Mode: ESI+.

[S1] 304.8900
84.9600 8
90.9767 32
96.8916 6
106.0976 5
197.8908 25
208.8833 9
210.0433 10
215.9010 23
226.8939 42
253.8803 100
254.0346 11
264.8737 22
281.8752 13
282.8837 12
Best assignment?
Reads as inorganic or metal-containing ion. Retention time: 8.3 min.

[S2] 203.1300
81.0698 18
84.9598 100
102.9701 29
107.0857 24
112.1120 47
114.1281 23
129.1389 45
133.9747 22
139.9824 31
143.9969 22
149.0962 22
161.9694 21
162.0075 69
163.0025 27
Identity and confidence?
Low-mass fragments fit 129.1389 C7H17N2+, 114.1281 C7H16N+, 112.1120 C7H14N+, 81.0698 C6H9+. Retention time: 8.3 min.

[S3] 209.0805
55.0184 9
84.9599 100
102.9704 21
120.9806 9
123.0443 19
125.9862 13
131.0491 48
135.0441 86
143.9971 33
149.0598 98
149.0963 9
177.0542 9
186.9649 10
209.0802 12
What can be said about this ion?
Ion formula C11H13O4+; adduct and structure open. A better scan would help confirm this. Retention time: 8.4 min.
Peak formulas, by exact mass: 55.0184 C3H3O+; 123.0443 C7H7O2+ (C4H6O2 lost); 131.0491 C9H7O+ (C2H6O3 lost); 135.0441 C8H7O2+ (C3H6O2 lost); 149.0598 C9H9O2+ (C2H4O2 lost); 177.0542 C10H9O3+ (CH4O lost); 209.0802 C11H13O4+ (precursor)
Candidates for C11H12O4 [M+H]+, with the chance of each: 30% Sinapaldehyde, COc1cc(C=CC=O)cc(OC)c1O; 70% other

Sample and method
Species: Homo sapiens
Mass spectrometer: Q Exactive
Study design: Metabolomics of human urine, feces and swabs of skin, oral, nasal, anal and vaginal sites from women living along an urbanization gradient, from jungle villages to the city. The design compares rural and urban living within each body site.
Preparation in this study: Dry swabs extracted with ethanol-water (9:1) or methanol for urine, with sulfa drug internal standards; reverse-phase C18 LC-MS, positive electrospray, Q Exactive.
Method: C18 positive ESI, Q Exactive
Material: urine
Clinical group: healthy
Extract: methanol
Dataset: Amerindians UrbanizationGradient
